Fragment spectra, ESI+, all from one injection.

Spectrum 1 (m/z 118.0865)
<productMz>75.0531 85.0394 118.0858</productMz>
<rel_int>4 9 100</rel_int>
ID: Ion formula probably C5H12NO2+. This scan alone may not settle the call. It comes off at 8.6 min.

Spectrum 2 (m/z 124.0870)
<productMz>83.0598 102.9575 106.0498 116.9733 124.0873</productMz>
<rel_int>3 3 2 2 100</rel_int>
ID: Ion formula probably C6H10N3+. It comes off at 7.2 min.

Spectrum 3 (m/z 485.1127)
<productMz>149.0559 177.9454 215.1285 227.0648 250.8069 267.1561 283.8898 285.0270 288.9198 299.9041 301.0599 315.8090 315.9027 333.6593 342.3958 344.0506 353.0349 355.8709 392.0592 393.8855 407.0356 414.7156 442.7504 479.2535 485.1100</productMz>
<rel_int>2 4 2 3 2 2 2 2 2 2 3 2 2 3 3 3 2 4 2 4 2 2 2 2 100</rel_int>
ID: Ion formula probably C23H21F3N2NaO3S+. Another ion of the same compound would help confirm this. It comes off at 5.9 min.

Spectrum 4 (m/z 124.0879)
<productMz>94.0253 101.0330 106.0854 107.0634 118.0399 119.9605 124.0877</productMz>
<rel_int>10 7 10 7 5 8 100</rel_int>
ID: Ion formula probably C6H10N3+. This scan alone may not settle the call. It comes off at 5.0 min.

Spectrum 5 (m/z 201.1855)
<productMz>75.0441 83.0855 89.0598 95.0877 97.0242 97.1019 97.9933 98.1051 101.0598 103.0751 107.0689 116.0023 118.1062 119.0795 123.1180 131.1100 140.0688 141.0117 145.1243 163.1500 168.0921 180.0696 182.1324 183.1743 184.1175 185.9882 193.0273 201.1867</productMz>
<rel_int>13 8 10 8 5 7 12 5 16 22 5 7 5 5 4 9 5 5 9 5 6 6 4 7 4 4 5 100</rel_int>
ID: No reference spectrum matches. Candidate ion formulas, none certain: C12H25O2+, score 0.72. Top candidate: [M+H]+ of C12H24O2. If C12H25O2+: fragment formulas: 183.1743 C12H23O+, 103.0751 C5H11O2+, 101.0598 C5H9O2+, 97.1019 C7H13+, 83.0855 C6H11+, 75.0441 C3H7O2+. Neutral losses: H2O to 183.1743. It comes off at 5.1 min.

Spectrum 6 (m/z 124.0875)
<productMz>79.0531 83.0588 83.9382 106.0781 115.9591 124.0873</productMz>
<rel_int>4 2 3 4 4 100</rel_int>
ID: Ion formula probably C6H10N3+. It comes off at 6.6 min.

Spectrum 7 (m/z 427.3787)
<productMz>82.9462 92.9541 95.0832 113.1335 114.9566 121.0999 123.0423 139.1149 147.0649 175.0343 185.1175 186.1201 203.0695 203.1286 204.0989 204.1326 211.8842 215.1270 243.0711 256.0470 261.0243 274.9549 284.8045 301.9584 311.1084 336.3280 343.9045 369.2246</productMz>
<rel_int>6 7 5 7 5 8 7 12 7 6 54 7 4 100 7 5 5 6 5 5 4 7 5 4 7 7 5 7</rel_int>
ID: Ion C26H51O4+, likely [M+H]+ of C26H50O4; structure open. (p = 0.75). It comes off at 8.5 min.
Assigned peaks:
- 121.0999 = C9H13+
- 147.0649 = C6H11O4+
- 185.1175 = C10H17O3+
- 203.1286 = C10H19O4+
- 215.1270 = C11H19O4+
Chance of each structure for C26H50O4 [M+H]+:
- Dioctyl sebacate, CCCCCCCCOC(=O)CCCCCCCCC(=O)OCCCCCCCC (0.07)
- bis (2ethylhexyl) sebacate, CCCCC(CC)COC(=O)CCCCCCCCC(=O)OCC(CC)CCCC (0.04)
- other (0.89)

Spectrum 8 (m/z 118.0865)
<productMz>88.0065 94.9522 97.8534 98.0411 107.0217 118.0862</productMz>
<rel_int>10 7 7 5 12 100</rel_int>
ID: Ion formula C5H12NO2+; adduct and structure open. It comes off at 5.2 min.

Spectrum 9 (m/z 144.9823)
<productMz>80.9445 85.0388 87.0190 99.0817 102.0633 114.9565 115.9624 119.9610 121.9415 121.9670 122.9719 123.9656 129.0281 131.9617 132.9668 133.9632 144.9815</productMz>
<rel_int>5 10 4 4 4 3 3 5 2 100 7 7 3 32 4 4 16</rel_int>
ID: Likely inorganic or metal-containing ion. (p = 0.80). It comes off at 8.6 min.

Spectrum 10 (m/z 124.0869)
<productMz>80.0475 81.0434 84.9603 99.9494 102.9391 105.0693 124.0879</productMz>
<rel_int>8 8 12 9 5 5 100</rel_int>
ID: Ion C6H10N3+, likely [M+H]+ of C6H9N3; structure open. It comes off at 5.6 min.

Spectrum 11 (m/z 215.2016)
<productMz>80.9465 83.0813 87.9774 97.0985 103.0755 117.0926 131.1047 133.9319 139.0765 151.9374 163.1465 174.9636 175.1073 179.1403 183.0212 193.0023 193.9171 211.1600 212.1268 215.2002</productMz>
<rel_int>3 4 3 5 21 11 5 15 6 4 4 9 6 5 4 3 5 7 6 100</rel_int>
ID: Ion formula C13H27O2+; adduct and structure open. This scan alone may not settle the call. It comes off at 6.3 min.

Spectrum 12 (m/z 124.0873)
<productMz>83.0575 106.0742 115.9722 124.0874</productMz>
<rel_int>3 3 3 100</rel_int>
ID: Ion formula probably C6H10N3+. It comes off at 7.7 min.

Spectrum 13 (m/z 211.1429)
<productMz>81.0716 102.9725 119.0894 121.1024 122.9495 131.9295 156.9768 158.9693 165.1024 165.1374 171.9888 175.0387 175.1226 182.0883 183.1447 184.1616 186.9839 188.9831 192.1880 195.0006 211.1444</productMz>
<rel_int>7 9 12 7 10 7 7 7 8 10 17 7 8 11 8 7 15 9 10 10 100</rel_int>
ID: Ion formula C11H19N2O2+; adduct and structure open. This scan alone may not settle the call. It comes off at 3.9 min.

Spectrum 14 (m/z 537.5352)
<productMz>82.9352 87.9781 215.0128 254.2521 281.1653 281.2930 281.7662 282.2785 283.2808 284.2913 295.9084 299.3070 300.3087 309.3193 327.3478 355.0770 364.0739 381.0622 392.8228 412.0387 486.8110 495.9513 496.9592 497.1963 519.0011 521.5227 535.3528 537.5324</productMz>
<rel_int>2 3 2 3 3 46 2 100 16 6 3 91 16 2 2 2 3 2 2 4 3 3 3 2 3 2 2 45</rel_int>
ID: [M+H]+ of C34H68N2O2; a weak lead is N-[2-(hexadecanoylamino)ethyl]hexadecanamide, CCCCCCCCCCCCCCCC(=O)NCCNC(=O)CCCCCCCCCCCCCCC or something close to it. This scan alone may not settle the call. (p = 0.63). It comes off at 7.5 min.
Assigned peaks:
- 281.2930 = C18H37N2+
- 282.2785 = C18H36NO+
- 299.3070 = C18H39N2O+
- 537.5324 = precursor
Chance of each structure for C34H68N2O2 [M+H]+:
- N-[2-(hexadecanoylamino)ethyl]hexadecanamide, CCCCCCCCCCCCCCCC(=O)NCCNC(=O)CCCCCCCCCCCCCCC (0.63)
- other (0.37)

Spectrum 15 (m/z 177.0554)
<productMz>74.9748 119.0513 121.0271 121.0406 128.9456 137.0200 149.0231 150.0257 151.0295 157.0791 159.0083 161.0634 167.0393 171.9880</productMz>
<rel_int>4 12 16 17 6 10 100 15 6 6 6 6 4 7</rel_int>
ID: [M+H-H2O]+ of C10H10O4; best candidate, uncertain: Monoethyl phthalate, CCOC(=O)c1ccccc1C(=O)O. This scan alone may not settle the call. (p = 0.70). It comes off at 3.5 min.
Assigned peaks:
- 121.0271 = C7H5O2+ (loss of C3H4O)
- 149.0231 = C8H5O3+ (loss of C2H4)
Chance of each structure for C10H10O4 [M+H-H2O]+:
- Monoethyl phthalate, CCOC(=O)c1ccccc1C(=O)O (0.70)
- other (0.30)

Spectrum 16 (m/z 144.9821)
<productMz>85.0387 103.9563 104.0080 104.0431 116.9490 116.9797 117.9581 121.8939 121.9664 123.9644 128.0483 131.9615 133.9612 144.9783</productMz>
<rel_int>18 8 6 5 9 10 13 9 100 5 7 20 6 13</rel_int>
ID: Ion formula probably C5H2N2NaS+. This scan alone may not settle the call. Much of the strong signal is not assigned to this ion. It comes off at 7.9 min.

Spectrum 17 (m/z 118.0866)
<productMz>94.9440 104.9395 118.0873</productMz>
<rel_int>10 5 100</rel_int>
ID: Ion formula probably C5H12NO2+. This scan alone may not settle the call. It comes off at 5.9 min.

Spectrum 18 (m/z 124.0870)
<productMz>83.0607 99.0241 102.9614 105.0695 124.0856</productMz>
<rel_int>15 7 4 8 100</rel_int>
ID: Ion formula C6H10N3+; adduct and structure open. It comes off at 6.1 min.

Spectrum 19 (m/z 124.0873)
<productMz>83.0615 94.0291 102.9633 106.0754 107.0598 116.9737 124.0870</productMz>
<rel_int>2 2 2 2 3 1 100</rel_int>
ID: Ion formula C6H10N3+; adduct and structure open. It comes off at 8.5 min.

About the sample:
Study organism: Homo sapiens
MS platform: maXis
Strain: Collinsella sp. 4 8 47FAA
Method: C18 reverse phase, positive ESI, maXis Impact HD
Setting: anaerobic
Medium: tryptic soy broth
Extract: SPE, 100% methanol elution
Material: culture supernatant
Data set: HMP cultures full set
MassIVE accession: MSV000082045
